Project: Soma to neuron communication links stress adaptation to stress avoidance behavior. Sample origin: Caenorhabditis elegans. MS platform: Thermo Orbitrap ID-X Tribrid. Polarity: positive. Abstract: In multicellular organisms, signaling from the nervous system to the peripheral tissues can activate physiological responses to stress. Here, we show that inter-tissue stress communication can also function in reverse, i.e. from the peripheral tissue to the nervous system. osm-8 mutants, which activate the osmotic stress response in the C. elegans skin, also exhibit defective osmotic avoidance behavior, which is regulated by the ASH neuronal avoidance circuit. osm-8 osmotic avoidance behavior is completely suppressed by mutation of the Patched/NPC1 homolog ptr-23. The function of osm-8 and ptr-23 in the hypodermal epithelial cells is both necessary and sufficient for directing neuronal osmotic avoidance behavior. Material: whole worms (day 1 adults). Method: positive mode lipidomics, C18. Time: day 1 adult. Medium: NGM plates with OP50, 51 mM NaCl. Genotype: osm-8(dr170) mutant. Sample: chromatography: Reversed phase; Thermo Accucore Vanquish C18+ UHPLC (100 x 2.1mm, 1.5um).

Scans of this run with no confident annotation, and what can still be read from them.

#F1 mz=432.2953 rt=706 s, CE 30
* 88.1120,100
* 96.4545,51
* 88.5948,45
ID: Best ion formula, uncertain: C22H42NO7+. This scan alone may not settle the call. The spectrum may be mixed.
Annotated peaks: 88.1120 C5H14N+

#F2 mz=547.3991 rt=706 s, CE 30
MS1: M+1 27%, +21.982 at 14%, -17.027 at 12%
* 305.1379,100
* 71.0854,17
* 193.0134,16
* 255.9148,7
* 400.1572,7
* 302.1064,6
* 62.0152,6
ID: Likely formula C33H54O6 ([M+H]+, ion C33H55O6+). Likely class: Benzene and substituted derivatives.
Annotated peaks: 71.0854 C5H11+ | 193.0134 C9H5O5+ | 305.1379 C17H21O5+
Ranked candidates for C33H54O6 [M+H]+: 30% Tris(2-ethylhexyl)trimellitate, CCCCC(CC)COC(=O)c1ccc(C(=O)OCC(CC)CCCC)c(C(=O)OCC(CC)CCCC)c1 | 12% tris(6-methylheptyl) benzene-1,2,4-tricarboxylate, CC(C)CCCCCOC(=O)c1ccc(C(=O)OCCCCCC(C)C)c(C(=O)OCCCCCC(C)C)c1 | 11% trioctyl benzene-1,2,4-tricarboxylate, CCCCCCCCOC(=O)c1ccc(C(=O)OCCCCCCCC)c(C(=O)OCCCCCCCC)c1 | 4% tris(2-ethylhexyl) benzene-1,2,3-tricarboxylate, CCCCC(CC)COC(=O)c1cccc(C(=O)OCC(CC)CCCC)c1C(=O)OCC(CC)CCCC | 4% tris(6-methylheptyl) benzene-1,2,3-tricarboxylate, CC(C)CCCCCOC(=O)c1cccc(C(=O)OCCCCCC(C)C)c1C(=O)OCCCCCC(C)C | 39% other

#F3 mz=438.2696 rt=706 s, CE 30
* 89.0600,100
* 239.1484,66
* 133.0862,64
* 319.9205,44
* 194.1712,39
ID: Best ion formula, uncertain: C20H40NO9+. The spectrum may be mixed.
Annotated peaks: 89.0600 C4H9O2+ | 133.0862 C6H13O3+ | 239.1484 C10H23O6+

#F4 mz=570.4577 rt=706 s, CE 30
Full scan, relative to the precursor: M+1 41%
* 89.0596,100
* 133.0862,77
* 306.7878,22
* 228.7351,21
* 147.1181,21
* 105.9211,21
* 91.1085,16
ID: Likely formula C29H60O9 ([M+NH4]+, ion C29H64NO9+). Likely class: Organooxygen compounds. This scan alone may not settle the call.
Annotated peaks: 89.0596 C4H9O2+ | 133.0862 C6H13O3+
Ranked candidates for C29H60O9 [M+NH4]+: 29% CCCCCCCCCCCCCOCCOCCOCCOCCOCCOCCOCCOCCO | 4% CC(C)CCCCCCCCCCOCCOCCOCCOCCOCCOCCOCCOCCO | 3% CCCCCCCCCCCCOCC(C)OCCOCCOCCOCCOCCOCCOCCO | 64% other

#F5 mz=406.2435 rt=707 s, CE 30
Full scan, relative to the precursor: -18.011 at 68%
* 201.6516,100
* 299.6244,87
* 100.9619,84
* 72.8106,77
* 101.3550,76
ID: Best ion formula, uncertain: C19H36NO8+. This scan alone may not settle the call. Much of the strong signal is not assigned to this ion.

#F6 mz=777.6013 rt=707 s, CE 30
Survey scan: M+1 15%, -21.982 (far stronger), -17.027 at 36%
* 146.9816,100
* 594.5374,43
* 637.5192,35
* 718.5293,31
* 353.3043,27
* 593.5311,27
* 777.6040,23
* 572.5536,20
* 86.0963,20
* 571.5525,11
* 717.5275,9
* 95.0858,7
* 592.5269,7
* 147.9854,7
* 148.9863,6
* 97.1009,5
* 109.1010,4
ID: Small ions: 97.1009 C7H13+, 95.0858 C7H11+, 86.0963 C5H12N+. Often a marker: 86.0963 (leucine or isoleucine immonium); isomers are possible.

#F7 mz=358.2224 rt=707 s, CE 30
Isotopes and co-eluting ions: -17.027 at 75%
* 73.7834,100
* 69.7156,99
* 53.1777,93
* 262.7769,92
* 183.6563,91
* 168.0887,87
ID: Best ion formula, uncertain: C18H32NO6+. Another ion of the same compound would help confirm this. Much of the strong signal is not assigned to this ion.

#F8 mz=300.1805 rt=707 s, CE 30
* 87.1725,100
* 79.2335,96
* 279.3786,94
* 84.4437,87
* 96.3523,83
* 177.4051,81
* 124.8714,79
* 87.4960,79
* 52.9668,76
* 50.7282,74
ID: Best ion formula, uncertain: C15H26NO5+. This scan alone may not settle the call. Much of the strong signal is not assigned to this ion. The spectrum may be mixed.

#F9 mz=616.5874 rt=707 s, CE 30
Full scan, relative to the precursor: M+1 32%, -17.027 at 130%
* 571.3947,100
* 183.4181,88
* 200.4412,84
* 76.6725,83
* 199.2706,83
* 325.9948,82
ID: Best ion formula, uncertain: C37H78NO5+. Another ion of the same compound would help confirm this. Much of the strong signal is not assigned to this ion.

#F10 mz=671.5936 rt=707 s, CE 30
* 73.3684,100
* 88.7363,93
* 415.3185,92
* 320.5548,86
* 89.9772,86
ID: Best ion formula, uncertain: C39H79N2O6+. Another ion of the same compound would help confirm this. Much of the strong signal is not assigned to this ion.

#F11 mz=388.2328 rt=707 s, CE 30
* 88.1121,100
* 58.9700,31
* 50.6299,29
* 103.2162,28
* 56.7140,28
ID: Best ion formula, uncertain: C19H34NO7+. Another ion of the same compound would help confirm this. Much of the strong signal is not assigned to this ion. The spectrum may be mixed.

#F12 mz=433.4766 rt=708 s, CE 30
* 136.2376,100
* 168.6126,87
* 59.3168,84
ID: Best ion formula, uncertain: C31H61+. This scan alone may not settle the call. Much of the strong signal is not assigned to this ion. The spectrum may be mixed.

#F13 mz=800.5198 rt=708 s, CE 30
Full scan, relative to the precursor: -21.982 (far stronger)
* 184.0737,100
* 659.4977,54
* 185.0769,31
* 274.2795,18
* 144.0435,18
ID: Composition C44H76NNaO8P+; not identified further. Likely class: Glycerophospholipids. This scan alone may not settle the call.
Annotated peaks: 144.0435 C9H6NO+

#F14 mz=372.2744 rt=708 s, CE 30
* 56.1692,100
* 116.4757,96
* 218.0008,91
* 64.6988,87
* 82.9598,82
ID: Best ion formula, uncertain: C20H38NO5+. This scan alone may not settle the call. Much of the strong signal is not assigned to this ion. The spectrum may be mixed.

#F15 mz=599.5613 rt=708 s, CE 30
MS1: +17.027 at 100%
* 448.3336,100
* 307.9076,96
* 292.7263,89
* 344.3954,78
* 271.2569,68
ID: Best ion formula, uncertain: C37H75O5+. This scan alone may not settle the call. Much of the strong signal is not assigned to this ion.

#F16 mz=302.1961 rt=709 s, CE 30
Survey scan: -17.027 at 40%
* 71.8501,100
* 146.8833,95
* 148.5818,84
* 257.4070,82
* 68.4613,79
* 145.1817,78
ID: Best ion formula, uncertain: C15H28NO5+. This scan alone may not settle the call. Much of the strong signal is not assigned to this ion.

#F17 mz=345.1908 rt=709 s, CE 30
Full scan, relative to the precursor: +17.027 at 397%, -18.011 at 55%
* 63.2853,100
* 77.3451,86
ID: Best ion formula, uncertain: C17H29O7+. Another ion of the same compound would help confirm this. Much of the strong signal is not assigned to this ion.

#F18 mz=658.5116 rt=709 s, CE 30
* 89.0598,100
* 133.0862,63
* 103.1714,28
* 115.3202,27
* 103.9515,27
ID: Best ion formula, uncertain: C33H72NO11+. This scan alone may not settle the call. The spectrum may be mixed.
Annotated peaks: 89.0598 C4H9O2+ | 133.0862 C6H13O3+
Ranked candidates for C33H68O11 [M+NH4]+: 17% C13-Alcohol-10-ethoxylate, CCCCCCCCCCCCCOCCOCCOCCOCCOCCOCCOCCOCCOCCOCCO | 83% other

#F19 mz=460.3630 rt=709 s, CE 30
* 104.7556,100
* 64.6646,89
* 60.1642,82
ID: Best ion formula, uncertain: C25H50NO6+. This scan alone may not settle the call. Much of the strong signal is not assigned to this ion. The spectrum may be mixed.
